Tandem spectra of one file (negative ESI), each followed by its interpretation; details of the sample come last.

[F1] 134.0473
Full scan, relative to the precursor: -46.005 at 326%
92.0255(2) (C4H2N3- loss of CH2N2);99.6655(1);107.0362(9) (C4H3N4- loss of HCN);115.5934(1);134.0473(100) (C5H4N5- precursor)
What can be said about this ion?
Composition C5H4N5-; not identified further. Confidence 1.00. Observed at 10.9 min. CE 40.

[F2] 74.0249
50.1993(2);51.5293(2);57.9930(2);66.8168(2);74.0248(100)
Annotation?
Best ion formula, uncertain: C2H4NO2-. This scan alone may not settle the call. Observed at 10.9 min. CE 40.

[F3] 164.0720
53.3316(6);59.8015(6);72.0091(23) (C2H2NO2- loss of C7H8);74.6423(6);113.6044(7);147.0453(100) (C9H7O2- loss of NH3);164.0716(44) (C9H10NO2- precursor)
Annotation?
Tentatively Phenylalanine, NC(Cc1ccccc1)C(=O)O (C9H11NO2, [M-H]-). Confidence 0.66. Observed at 10.9 min. CE 40.
Ranked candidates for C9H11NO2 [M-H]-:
Phenylalanine, NC(Cc1ccccc1)C(=O)O (66%)
other (34%)

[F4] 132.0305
71.0138(11) (C3H3O2- loss of CH3NO2);88.0406(100) (C3H6NO2- loss of CO2);114.0195(4) (C4H4NO3- loss of H2O);115.0036(31) (C4H3O4- loss of NH3);132.0303(62) (C4H6NO4- precursor)
Annotation?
Likely Aspartic acid, NC(CC(=O)O)C(=O)O (C4H7NO4, [M-H]-). Confidence 0.79. Observed at 11.0 min. CE 40.
Ranked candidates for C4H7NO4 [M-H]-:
Aspartic acid, NC(CC(=O)O)C(=O)O (79%)
other (21%)

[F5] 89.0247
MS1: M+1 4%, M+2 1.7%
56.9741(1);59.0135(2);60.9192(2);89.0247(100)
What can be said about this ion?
Best ion formula, uncertain: C3H5O3-. Observed at 11.0 min. CE 40.

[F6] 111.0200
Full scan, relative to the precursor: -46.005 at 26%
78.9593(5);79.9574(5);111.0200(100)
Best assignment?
Best ion formula, uncertain: C4H3N2O2-. This scan alone may not settle the call. Observed at 11.0 min. CE 40.

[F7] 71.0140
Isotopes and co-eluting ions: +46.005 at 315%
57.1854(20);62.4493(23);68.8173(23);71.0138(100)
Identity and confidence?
Best ion formula, uncertain: C3H3O2-. This ion alone may not settle the call. Observed at 11.1 min. CE 40.

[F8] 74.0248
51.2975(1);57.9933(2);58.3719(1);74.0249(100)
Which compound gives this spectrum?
Best ion formula, uncertain: C2H4NO2-. This scan alone may not settle the call. Observed at 11.1 min. CE 40.

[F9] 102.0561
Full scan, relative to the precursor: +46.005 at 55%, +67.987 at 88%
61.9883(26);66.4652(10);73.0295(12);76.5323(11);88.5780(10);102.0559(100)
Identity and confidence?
Composition C4H8NO2-; not identified further. Observed at 11.2 min. CE 40.

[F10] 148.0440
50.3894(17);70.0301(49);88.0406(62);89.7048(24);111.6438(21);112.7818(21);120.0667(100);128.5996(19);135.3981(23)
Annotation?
Composition C5H10NO2S-; not identified further. Much of the strong signal is not assigned to this ion. Observed at 11.2 min. CE 40.

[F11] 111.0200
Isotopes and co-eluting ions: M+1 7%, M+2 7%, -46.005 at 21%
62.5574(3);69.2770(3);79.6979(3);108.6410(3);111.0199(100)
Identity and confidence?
Best ion formula, uncertain: C4H3N2O2-. This scan alone may not settle the call. Observed at 11.2 min. CE 40.

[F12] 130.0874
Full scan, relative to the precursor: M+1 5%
88.0405(3) (C3H6NO2- loss of C3H6);110.0476(1);130.0874(100) (C6H12NO2- precursor)
Which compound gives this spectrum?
Composition C6H12NO2-; not identified further. This scan alone may not settle the call. Confidence 0.96. Observed at 11.2 min. CE 40.

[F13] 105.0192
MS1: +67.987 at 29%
59.0137(100) (C2H3O2- loss of CH2O2);59.6358(31);66.2889(25);75.3322(33);105.0192(78) (C3H5O4- precursor)
Best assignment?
Composition C3H5O4-; not identified further. This scan alone may not settle the call. Confidence 0.98. Observed at 11.2 min. CE 40.

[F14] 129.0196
59.0138(36) (C2H3O2- loss of C3H2O2);67.0497(26);85.0298(100) (C4H5O2- loss of CO2);85.0667(31);111.0455(49)
Annotation?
Ion C5H5O4-, likely [M-H]- of C5H6O4; structure open. Confidence 0.87. The spectrum may be mixed. Observed at 11.3 min. CE 40.
Ranked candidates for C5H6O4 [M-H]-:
cyclopropane-1,2-dicarboxylic acid, O=C(O)C1CC1C(=O)O (24%)
O=C1CCC(C(=O)O)O1 (5%)
other (71%)

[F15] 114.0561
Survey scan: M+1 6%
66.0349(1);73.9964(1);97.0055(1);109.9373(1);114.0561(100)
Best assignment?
Ion C5H8NO2-, likely [M-H]- of C5H9NO2; structure open. Observed at 11.3 min. CE 40.

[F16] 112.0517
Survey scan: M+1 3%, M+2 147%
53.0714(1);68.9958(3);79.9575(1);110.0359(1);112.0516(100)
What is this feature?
Best ion formula, uncertain: C4H6N3O-. Observed at 11.3 min. CE 40.

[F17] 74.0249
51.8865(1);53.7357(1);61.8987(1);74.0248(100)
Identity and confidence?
Composition C2H4NO2-; not identified further. Possibly formed in the source. Observed at 11.3 min. CE 40.

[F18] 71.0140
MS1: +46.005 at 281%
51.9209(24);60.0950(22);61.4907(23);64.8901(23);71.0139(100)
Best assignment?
Best ion formula, uncertain: C3H3O2-. This ion alone may not settle the call. Observed at 11.3 min. CE 40.

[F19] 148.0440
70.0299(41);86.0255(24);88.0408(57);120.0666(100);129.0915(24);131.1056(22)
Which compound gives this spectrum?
Composition C5H10NO2S-; not identified further. Much of the strong signal is not assigned to this ion. Observed at 11.4 min. CE 40.

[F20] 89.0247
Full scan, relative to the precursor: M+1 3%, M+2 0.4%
59.0137(2) (C2H3O2- loss of CH2O);65.0749(2);71.0139(2) (C3H3O2- loss of H2O);89.0246(100) (C3H5O3- precursor)
Annotation?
Best ion formula, uncertain: C3H5O3-. Confidence 0.87. Observed at 11.4 min. CE 40.
Ranked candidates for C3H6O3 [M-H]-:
2-(hydroxymethyl)oxiran-2-ol, OCC1(O)CO1 (24%)
Glyceraldehyde, O=CC(O)CO (10%)
3-(hydroxymethyl)oxiran-2-ol, OCC1OC1O (9%)
other (57%)

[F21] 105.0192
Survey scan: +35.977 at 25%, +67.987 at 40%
57.4553(18);59.0137(100) (C2H3O2- loss of CH2O2);67.1116(25);71.3473(22);72.9930(38) (C2HO3- loss of CH4O);105.0192(84) (C3H5O4- precursor)
What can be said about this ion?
Composition C3H5O4-; not identified further. Confidence 1.00. Observed at 11.4 min. CE 40.

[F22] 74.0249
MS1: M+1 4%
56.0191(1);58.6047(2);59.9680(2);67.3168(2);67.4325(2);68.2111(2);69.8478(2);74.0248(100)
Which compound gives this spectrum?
Composition C2H4NO2-; not identified further. Possibly formed in the source. Observed at 11.5 min. CE 40.

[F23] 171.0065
78.9592(100) (O3P- loss of C3H8O3);84.0093(4);89.0246(39) (C3H5O3- loss of H3O3P);96.9693(8) (H2O4P- loss of C3H6O2);127.0764(9);127.1126(3);154.1319(3);171.0065(13) (C3H8O6P- precursor)
Annotation?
Ion C3H8O6P-, likely [M-H]- of C3H9O6P; structure open. This scan alone may not settle the call. Confidence 0.84. The spectrum may be mixed. Observed at 11.5 min. CE 40.
Ranked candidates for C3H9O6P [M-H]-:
Glycerol 3-phosphate, O=P(O)(O)OCC(O)CO (22%)
Glycerol 2-phosphate, O=P(O)(O)OC(CO)CO (10%)
1,1-dihydroxypropan-2-yl dihydrogen phosphate, CC(OP(=O)(O)O)C(O)O (8%)
other (60%)

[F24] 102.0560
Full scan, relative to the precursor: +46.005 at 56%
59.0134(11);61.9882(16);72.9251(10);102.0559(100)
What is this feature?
Composition C4H8NO2-; not identified further. Observed at 11.6 min. CE 40.

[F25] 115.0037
59.0136(25) (C2H3O2- loss of C2O2);68.0431(9);71.0139(100) (C3H3O2- loss of CO2);71.0503(42);115.0037(25) (C4H3O4- precursor)
Annotation?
[M-H]- of C4H4O4; a weak lead is Fumaric acid, O=C(O)C=CC(=O)O or something close to it. Confidence 0.66. The spectrum may be mixed. Observed at 11.6 min. CE 40.
Ranked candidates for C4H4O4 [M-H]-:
Fumaric acid, O=C(O)C=CC(=O)O (45%)
other (55%)

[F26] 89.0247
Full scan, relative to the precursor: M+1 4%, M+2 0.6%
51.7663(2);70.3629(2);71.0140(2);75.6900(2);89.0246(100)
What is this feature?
Best ion formula, uncertain: C3H5O3-. This scan alone may not settle the call. Observed at 11.6 min. CE 40.

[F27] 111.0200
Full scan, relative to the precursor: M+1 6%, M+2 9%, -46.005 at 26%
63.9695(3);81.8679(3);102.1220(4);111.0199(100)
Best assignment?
Best ion formula, uncertain: C4H3N2O2-. Observed at 11.6 min. CE 40.

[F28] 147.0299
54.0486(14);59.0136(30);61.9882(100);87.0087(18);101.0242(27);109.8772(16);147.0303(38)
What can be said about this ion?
Best ion formula, uncertain: C5H7O5-. The spectrum may be mixed. Observed at 11.7 min. CE 40.

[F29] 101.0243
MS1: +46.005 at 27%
52.6744(12);59.0137(100) (C2H3O2- loss of C2H2O);73.0296(16) (C3H5O2- loss of CO);86.9793(13)
Best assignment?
Composition C4H5O3-; not identified further. Confidence 0.97. Observed at 11.7 min. CE 40.

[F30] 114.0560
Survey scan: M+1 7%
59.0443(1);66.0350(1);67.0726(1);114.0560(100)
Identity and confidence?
Ion C5H8NO2-, likely [M-H]- of C5H9NO2; structure open. Observed at 11.7 min. CE 40.

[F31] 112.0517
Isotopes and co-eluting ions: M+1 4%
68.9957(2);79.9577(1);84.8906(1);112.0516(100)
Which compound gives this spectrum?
Best ion formula, uncertain: C4H6N3O-. Observed at 11.7 min. CE 40.

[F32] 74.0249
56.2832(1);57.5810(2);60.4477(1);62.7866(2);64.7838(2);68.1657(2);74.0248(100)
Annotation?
Composition C2H4NO2-; not identified further. Possibly formed in the source. Observed at 11.7 min. CE 40.

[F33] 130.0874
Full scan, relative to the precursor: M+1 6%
86.1827(1);88.0408(3) (C3H6NO2- loss of C3H6);97.9692(1);130.0874(100) (C6H12NO2- precursor)
Best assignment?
Composition C6H12NO2-; not identified further. Likely class: Carboxylic acids and derivatives. This scan alone may not settle the call. Confidence 0.98. Observed at 11.8 min. CE 40.

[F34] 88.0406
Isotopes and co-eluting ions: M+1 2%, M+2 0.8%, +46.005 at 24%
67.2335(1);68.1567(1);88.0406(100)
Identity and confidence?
Best ion formula, uncertain: C3H6NO2-. Possibly formed in the source. Observed at 11.9 min. CE 40.

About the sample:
Source: Homo sapiens
Acquired on: Thermo Q Exactive Plus Orbitrap
This injection: clinical group: glioblastoma; material: tumor-infiltrating myeloid cells; chromatography: HILIC; Water''s Xbridge amide (100 x 3mm, 3.5 um); treatment: Tumor
Data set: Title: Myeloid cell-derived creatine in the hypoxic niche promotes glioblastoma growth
